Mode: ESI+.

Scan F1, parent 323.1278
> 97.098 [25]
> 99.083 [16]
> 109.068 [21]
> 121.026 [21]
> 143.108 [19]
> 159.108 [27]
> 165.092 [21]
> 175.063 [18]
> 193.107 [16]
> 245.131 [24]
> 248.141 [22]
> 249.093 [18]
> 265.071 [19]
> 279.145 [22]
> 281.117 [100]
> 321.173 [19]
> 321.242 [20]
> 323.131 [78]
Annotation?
Mass differences fit C2H2O to 281.117. It comes off at 4.2 min.

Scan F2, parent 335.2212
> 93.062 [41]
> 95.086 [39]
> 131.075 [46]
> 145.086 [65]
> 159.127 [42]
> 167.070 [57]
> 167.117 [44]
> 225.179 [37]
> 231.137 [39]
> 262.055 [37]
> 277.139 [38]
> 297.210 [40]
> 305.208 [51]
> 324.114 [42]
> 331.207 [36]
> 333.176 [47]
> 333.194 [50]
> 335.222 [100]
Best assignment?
The ion is C20H31O4+. Much of the strong signal is not assigned to this ion. It comes off at 3.7 min.

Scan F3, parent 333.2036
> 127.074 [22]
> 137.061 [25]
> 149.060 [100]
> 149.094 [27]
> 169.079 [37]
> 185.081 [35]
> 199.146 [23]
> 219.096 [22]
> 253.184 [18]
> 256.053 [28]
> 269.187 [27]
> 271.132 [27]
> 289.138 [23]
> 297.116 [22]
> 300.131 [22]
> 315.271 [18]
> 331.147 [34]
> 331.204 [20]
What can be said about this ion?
Mass differences fit CH2O2 + H2O to 269.187. By mass alone: 137.061 C8H9O2+. It comes off at 3.7 min.

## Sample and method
Sample origin: Homo sapiens
Acquired on: maXis
Preparation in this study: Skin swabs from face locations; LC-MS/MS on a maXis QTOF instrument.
Time: day 1, 8 hours after first use
Material: facial skin swab
Treatment: Colgate facial cleanser
Project: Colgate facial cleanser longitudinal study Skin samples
Keywords: Facial cleanser, skin, temporal
MassIVE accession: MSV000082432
